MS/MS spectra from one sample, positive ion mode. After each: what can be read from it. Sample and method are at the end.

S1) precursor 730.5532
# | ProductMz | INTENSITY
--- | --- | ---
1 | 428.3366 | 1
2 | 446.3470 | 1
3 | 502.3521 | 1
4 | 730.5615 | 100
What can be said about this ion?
Best ion formula, uncertain: C44H76NO7+. Elutes at 10.3 min.
Fragment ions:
730.5615 C44H76NO7+ (precursor)
502.3521 C30H48NO5+
446.3470 C24H48NO6+
428.3366 C24H46NO5+

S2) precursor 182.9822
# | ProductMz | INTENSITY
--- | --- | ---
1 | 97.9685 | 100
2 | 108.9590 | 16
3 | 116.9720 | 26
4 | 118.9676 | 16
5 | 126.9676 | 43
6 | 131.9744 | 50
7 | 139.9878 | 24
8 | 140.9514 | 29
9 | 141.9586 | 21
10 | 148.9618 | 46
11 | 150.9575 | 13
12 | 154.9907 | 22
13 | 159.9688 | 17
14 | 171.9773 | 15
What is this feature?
Likely inorganic or metal-containing ion. Confidence 0.65. Elutes at 16.0 min.

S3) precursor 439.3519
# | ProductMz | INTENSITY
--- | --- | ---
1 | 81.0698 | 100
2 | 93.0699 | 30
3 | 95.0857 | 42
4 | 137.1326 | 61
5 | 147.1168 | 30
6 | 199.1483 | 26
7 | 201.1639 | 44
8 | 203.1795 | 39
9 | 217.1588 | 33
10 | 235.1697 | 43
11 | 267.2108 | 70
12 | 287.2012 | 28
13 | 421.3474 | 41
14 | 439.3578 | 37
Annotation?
Best ion formula, uncertain: C30H47O2+. Confidence 0.73. Elutes at 10.9 min.
Fragment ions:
439.3578 C30H47O2+ (precursor)
421.3474 C30H45O+ (loss of H2O)
287.2012 C19H27O2+
267.2108 C20H27+
235.1697 C15H23O2+
217.1588 C15H21O+
203.1795 C15H23+
201.1639 C15H21+
199.1483 C15H19+
147.1168 C11H15+
137.1326 C10H17+
95.0857 C7H11+
93.0699 C7H9+
81.0698 C6H9+

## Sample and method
Species: Taonia atomaria
Mass spectrometer: LCMS q-TOF
Material: thallus surface
Extract: methanol surface dip (5 s)
Title: Taonia atomaria intrathallE project LCMS pos
Repository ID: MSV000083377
